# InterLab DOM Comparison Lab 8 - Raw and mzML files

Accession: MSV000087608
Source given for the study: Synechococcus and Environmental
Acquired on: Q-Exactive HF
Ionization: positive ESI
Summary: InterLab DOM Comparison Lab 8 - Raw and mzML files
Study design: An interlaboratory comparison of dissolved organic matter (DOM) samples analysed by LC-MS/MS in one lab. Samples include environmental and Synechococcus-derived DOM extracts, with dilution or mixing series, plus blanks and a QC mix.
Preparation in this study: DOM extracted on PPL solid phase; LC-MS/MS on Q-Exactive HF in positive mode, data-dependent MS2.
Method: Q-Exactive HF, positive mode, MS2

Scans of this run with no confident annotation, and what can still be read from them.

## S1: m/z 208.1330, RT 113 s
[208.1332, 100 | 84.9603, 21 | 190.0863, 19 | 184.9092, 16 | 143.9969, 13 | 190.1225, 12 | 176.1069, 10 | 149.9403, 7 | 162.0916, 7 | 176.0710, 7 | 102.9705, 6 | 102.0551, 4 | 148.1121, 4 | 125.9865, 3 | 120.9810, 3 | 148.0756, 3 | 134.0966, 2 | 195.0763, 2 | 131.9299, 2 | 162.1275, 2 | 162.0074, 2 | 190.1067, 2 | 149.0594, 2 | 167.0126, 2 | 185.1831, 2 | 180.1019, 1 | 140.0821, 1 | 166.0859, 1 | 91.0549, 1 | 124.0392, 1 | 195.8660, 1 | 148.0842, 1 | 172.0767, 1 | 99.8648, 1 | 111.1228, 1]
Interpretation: Ion formula C12H18NO2+; adduct and structure open.

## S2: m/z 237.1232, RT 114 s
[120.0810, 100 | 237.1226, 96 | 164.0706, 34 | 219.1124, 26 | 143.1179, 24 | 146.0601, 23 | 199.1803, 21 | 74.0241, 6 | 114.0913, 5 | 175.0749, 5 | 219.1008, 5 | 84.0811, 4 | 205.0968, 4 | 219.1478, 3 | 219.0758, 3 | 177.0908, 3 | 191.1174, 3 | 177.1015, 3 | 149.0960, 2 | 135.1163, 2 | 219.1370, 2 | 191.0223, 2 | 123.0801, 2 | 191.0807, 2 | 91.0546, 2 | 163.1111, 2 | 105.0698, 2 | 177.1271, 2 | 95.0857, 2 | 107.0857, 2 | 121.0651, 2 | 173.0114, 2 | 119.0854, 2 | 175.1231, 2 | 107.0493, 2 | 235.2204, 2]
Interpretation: C12H17N2O3+; most likely C12H16N2O3 as [M+H]+. No structure assigned.
Peaks:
- m/z 237.1226 precursor
- m/z 219.1124 C12H15N2O2+ (H2O lost)
- m/z 205.0968 C11H13N2O2+ (CH4O lost)
- m/z 175.0749 C11H11O2+ (CH6N2O lost)
- m/z 164.0706 C9H10NO2+ (C3H7NO lost)
- m/z 146.0601 C9H8NO+ (C3H9NO2 lost)
- m/z 120.0810 C8H10N+
- m/z 114.0913 C6H12NO+
- m/z 84.0811 C5H10N+
- m/z 74.0241 C2H4NO2+

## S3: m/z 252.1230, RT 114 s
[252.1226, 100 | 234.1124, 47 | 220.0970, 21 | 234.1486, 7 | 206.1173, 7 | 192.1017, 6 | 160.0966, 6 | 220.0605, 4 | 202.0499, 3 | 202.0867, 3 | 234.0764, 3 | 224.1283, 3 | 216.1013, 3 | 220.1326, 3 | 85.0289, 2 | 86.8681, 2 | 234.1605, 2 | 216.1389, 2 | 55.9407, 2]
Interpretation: C13H18NO4+; most likely C13H17NO4 as [M+H]+. No structure assigned.
Peaks:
- m/z 252.1226 precursor
- m/z 234.1124 C13H16NO3+ (H2O lost)
- m/z 224.1283 C12H18NO3+ (CO lost)
- m/z 220.0970 C12H14NO3+ (CH4O lost)
- m/z 206.1173 C12H16NO2+ (CH2O2 lost)
- m/z 202.0867 C12H12NO2+ (CH6O2 lost)
- m/z 192.1017 C11H14NO2+ (C2H4O2 lost)
- m/z 160.0966 C7H14NO3+ (C6H4O lost)
- m/z 85.0289 C4H5O2+

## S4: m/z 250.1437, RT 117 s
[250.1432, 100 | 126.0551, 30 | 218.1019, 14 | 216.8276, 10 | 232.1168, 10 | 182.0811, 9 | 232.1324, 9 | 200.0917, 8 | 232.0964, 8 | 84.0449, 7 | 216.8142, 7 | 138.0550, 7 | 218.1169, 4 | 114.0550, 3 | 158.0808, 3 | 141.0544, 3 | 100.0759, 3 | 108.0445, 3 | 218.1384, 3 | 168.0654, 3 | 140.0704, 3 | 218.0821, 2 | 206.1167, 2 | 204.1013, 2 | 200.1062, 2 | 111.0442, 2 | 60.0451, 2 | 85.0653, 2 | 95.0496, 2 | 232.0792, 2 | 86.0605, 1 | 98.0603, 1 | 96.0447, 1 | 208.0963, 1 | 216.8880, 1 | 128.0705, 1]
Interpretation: Ion formula C14H20NO3+; adduct and structure open.

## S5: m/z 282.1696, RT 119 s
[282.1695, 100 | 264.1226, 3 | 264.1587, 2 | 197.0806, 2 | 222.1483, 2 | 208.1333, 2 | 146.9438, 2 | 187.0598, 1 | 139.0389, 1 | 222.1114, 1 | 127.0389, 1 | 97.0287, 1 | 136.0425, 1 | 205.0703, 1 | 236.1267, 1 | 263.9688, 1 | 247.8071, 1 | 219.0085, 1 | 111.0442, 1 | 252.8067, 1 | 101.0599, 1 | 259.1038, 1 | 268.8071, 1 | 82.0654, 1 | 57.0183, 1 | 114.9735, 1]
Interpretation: C15H24NO4+; most likely C15H23NO4 as [M+H]+. No structure assigned.

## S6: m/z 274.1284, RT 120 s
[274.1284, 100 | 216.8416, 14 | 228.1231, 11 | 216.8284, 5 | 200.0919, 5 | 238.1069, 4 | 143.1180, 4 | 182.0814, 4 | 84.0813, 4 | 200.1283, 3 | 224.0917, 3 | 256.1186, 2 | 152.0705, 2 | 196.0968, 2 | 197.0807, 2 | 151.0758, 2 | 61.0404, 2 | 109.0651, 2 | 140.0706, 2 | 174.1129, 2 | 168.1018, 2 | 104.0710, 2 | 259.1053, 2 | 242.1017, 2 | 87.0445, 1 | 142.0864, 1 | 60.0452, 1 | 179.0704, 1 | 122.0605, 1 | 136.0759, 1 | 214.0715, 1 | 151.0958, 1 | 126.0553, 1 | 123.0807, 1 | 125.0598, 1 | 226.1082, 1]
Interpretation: C12H20NO6+; most likely C12H19NO6 as [M+H]+. No structure assigned.
Peaks:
- m/z 274.1284 precursor
- m/z 259.1053 C11H17NO6+•
- m/z 256.1186 C12H18NO5+ (H2O lost)
- m/z 238.1069 C12H16NO4+ (2 H2O lost)
- m/z 228.1231 C11H18NO4+ (CH2O2 lost)
- m/z 226.1082 C11H16NO4+ (CH4O2 lost)
- m/z 224.0917 C11H14NO4+ (CH6O2 lost)
- m/z 214.0715 C9H12NO5+ (C3H8O lost)
- m/z 200.1283 C10H18NO3+ (C2H2O3 lost)
- m/z 200.0919 C9H14NO4+ (C3H6O2 lost)
- m/z 197.0807 C10H13O4+ (C2H7NO2 lost)
- m/z 196.0968 C10H14NO3+ (C2H6O3 lost)
- m/z 182.0814 C9H12NO3+ (C3H8O3 lost)
- m/z 179.0704 C10H11O3+ (C2H9NO3 lost)
- m/z 174.1129 C8H16NO3+
- m/z 168.1018 C9H14NO2+
- m/z 152.0705 C8H10NO2+
- m/z 151.0758 C9H11O2+
- m/z 142.0864 C7H12NO2+
- m/z 140.0706 C7H10NO2+
- m/z 136.0759 C8H10NO+
- m/z 126.0553 C6H8NO2+
- m/z 125.0598 C7H9O2+
- m/z 123.0807 C8H11O+
- m/z 122.0605 C7H8NO+
- m/z 109.0651 C7H9O+
- m/z 104.0710 C4H10NO2+
- m/z 87.0445 C4H7O2+
- m/z 84.0813 C5H10N+
- m/z 60.0452 C2H6NO+

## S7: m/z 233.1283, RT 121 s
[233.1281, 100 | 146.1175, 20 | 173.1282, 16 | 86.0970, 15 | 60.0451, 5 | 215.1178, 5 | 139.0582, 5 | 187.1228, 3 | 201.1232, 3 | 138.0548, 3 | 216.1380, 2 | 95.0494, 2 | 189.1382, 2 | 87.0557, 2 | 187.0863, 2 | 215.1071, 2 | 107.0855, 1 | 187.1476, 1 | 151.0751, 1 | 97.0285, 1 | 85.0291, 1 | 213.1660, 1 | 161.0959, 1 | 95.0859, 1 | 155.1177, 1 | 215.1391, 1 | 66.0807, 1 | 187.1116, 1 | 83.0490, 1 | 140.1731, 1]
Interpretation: C13H17N2O2+; most likely C13H16N2O2 as [M+H]+. No structure assigned.

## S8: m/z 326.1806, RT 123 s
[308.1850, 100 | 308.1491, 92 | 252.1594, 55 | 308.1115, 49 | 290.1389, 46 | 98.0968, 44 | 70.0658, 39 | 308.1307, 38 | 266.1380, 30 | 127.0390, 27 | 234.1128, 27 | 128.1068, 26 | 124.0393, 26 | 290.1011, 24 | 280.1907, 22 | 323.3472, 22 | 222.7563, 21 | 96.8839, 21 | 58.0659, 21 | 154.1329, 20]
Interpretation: Fragments with one fitting formula: 128.1068 C7H14NO+, 124.0393 C6H6NO2+, 98.0968 C6H12N+, 70.0658 C4H8N+. Often a marker: 70.0658 (proline immonium); isomers are possible. Formula: undetermined. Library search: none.

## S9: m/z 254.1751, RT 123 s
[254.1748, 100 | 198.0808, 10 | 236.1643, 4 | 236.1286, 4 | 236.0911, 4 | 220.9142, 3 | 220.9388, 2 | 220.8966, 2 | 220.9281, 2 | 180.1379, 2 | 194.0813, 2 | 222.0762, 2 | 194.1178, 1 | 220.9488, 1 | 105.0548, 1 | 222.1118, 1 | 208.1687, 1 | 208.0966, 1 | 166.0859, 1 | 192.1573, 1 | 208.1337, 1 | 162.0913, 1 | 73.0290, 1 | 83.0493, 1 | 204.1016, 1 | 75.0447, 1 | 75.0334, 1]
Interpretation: Best ion formula, uncertain: C14H24NO3+.

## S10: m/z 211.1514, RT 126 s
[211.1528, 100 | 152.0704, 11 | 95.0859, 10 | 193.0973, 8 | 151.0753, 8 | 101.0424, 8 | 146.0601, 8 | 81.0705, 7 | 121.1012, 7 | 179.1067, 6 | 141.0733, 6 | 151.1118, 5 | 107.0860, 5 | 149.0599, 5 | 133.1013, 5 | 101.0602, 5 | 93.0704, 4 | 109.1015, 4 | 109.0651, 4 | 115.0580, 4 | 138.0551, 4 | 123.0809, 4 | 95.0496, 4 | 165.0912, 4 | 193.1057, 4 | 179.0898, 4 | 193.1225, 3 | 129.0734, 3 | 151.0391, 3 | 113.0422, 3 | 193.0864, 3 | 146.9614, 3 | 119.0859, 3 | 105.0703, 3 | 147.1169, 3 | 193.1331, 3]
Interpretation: Best ion formula, uncertain: C13H23S+. The call may need more than this one scan.

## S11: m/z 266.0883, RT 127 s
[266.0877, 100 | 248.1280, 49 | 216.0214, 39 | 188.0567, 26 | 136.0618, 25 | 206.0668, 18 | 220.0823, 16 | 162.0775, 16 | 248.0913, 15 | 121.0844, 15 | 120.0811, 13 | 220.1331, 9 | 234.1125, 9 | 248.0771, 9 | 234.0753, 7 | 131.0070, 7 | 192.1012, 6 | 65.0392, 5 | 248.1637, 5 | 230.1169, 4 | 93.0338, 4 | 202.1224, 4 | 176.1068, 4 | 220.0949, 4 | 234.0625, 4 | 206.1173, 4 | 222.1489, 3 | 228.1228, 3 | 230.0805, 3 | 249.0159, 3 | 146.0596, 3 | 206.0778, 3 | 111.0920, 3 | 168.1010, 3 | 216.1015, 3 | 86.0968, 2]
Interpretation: C10H12N5O4+; most likely C10H11N5O4 as [M+H]+. No structure assigned.

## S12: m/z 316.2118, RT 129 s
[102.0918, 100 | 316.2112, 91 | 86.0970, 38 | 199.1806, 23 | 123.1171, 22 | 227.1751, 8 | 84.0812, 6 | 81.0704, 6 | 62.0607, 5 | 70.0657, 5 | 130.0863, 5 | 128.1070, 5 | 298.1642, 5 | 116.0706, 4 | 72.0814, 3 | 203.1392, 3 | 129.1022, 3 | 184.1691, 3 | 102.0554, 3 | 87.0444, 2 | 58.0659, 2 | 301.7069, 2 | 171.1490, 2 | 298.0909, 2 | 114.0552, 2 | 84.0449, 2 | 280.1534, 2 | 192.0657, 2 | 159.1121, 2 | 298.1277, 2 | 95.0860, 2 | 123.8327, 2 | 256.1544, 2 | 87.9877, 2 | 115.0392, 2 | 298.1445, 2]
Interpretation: C16H30NO5+; most likely C16H29NO5 as [M+H]+. No structure assigned. This scan alone may not settle the call.
Peaks:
- m/z 316.2112 precursor
- m/z 130.0863 C6H12NO2+
- m/z 128.1070 C7H14NO+
- m/z 123.1171 C9H15+
- m/z 116.0706 C5H10NO2+
- m/z 102.0918 C5H12NO+
- m/z 86.0970 C5H12N+
- m/z 84.0812 C5H10N+
- m/z 81.0704 C6H9+
- m/z 70.0657 C4H8N+
- m/z 62.0607 C2H8NO+
Candidates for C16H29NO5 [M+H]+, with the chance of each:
- COC(=O)CCC(=O)OCCN1C(C)(C)CC(O)CC1(C)C 0.09
- CC1(C)CC(OC(=O)CCCC(=O)O)CC(C)(C)N1CCO (in silico) 0.03
- other 0.88

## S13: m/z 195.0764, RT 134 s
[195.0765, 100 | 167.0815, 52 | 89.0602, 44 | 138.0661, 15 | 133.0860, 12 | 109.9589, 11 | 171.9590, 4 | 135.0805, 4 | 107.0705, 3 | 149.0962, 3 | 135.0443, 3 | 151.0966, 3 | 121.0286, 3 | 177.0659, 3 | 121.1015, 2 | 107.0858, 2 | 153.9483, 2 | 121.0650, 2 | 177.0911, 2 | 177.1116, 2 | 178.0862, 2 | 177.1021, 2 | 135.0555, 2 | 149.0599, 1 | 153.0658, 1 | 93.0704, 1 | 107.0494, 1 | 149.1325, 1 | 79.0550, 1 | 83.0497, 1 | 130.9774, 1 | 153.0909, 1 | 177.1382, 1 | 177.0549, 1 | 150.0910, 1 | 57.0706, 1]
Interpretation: C9H11N2O3+; most likely C9H10N2O3 as [M+H]+. No structure assigned.

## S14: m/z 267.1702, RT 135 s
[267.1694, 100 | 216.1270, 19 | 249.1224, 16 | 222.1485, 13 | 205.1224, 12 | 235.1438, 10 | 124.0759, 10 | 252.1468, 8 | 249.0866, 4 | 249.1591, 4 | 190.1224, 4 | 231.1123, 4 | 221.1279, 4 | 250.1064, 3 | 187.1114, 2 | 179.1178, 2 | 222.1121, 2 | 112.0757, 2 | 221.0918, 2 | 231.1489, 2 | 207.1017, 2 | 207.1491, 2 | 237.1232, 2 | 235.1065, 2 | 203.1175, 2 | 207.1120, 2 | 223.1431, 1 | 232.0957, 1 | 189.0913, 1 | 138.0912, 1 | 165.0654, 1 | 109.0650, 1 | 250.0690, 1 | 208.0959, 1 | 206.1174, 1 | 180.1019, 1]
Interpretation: Best ion formula, uncertain: C14H23N2O3+.
Peaks:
- m/z 267.1694 precursor
- m/z 252.1468 C13H20N2O3+•
- m/z 237.1232 C12H17N2O3+ (C2H6 lost)
- m/z 235.1438 C13H19N2O2+ (CH4O lost)
- m/z 231.1489 C14H19N2O+ (2 H2O lost)
- m/z 222.1485 C13H20NO2+ (CH3NO lost)
- m/z 222.1121 C12H16NO3+ (C2H7N lost)
- m/z 216.1270 C13H16N2O+•
- m/z 207.1491 C12H19N2O+ (C2H4O2 lost)
- m/z 207.1017 C12H15O3+ (C2H8N2 lost)
- m/z 206.1174 C12H16NO2+ (C2H7NO lost)
- m/z 205.1224 C13H17O2+ (CH6N2O lost)
- m/z 203.1175 C12H15N2O+ (C2H8O2 lost)
- m/z 190.1224 C12H16NO+ (C2H7NO2 lost)
- m/z 189.0913 C12H13O2+ (C2H10N2O lost)
- m/z 187.1114 C13H15O+ (CH8N2O2 lost)
- m/z 180.1019 C10H14NO2+ (C4H9NO lost)
- m/z 179.1178 C10H15N2O+ (C4H8O2 lost)
- m/z 165.0654 C8H9N2O2+
- m/z 138.0912 C8H12NO+
- m/z 124.0759 C7H10NO+
- m/z 112.0757 C6H10NO+
- m/z 109.0650 C7H9O+

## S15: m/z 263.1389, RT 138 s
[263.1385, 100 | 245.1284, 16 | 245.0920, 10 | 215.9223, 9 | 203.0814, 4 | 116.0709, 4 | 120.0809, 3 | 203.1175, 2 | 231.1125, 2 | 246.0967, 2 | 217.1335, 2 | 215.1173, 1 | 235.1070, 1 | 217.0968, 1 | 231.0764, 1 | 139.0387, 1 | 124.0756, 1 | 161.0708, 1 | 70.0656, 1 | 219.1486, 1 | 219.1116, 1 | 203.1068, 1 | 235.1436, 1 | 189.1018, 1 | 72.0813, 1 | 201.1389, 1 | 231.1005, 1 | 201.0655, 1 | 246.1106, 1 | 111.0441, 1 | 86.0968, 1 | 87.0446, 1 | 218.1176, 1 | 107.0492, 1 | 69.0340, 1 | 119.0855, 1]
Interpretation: C14H19N2O3+; most likely C14H18N2O3 as [M+H]+. No structure assigned.
Peaks:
- m/z 263.1385 precursor
- m/z 245.1284 C14H17N2O2+ (H2O lost)
- m/z 235.1436 C13H19N2O2+ (CO lost)
- m/z 231.1125 C13H15N2O2+ (CH4O lost)
- m/z 217.1335 C13H17N2O+ (CH2O2 lost)
- m/z 217.0968 C12H13N2O2+ (C2H6O lost)
- m/z 203.1175 C12H15N2O+ (C2H4O2 lost)
- m/z 203.1068 C13H15O2+ (CH4N2O lost)
- m/z 203.0814 C11H11N2O2+ (C3H8O lost)
- m/z 201.1389 C13H17N2+ (CH2O3 lost)
- m/z 201.0655 C11H9N2O2+ (C3H10O lost)
- m/z 189.1018 C11H13N2O+ (C3H6O2 lost)
- m/z 161.0708 C9H9N2O+
- m/z 139.0387 C7H7O3+
- m/z 124.0756 C7H10NO+
- m/z 120.0809 C8H10N+
- m/z 116.0709 C5H10NO2+
- m/z 111.0441 C6H7O2+
- m/z 87.0446 C4H7O2+
- m/z 86.0968 C5H12N+
- m/z 72.0813 C4H10N+
- m/z 70.0656 C4H8N+

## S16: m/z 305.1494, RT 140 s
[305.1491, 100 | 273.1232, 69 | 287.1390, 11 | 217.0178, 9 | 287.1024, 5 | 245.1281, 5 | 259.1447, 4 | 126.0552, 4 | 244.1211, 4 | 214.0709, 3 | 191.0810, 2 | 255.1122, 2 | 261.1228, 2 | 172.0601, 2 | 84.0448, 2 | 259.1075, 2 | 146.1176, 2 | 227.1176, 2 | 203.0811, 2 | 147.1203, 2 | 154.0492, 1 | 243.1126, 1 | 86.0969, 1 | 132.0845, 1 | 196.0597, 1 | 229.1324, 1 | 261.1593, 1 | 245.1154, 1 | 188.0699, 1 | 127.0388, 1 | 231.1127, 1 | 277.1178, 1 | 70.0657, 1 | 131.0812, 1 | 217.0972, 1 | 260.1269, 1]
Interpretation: C16H21N2O4+; most likely C16H20N2O4 as [M+H]+. No structure assigned.
Peaks:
- m/z 305.1491 precursor
- m/z 287.1390 C16H19N2O3+ (H2O lost)
- m/z 273.1232 C15H17N2O3+ (CH4O lost)
- m/z 259.1447 C15H19N2O2+ (CH2O2 lost)
- m/z 245.1281 C14H17N2O2+ (C2H4O2 lost)
- m/z 126.0552 C6H8NO2+
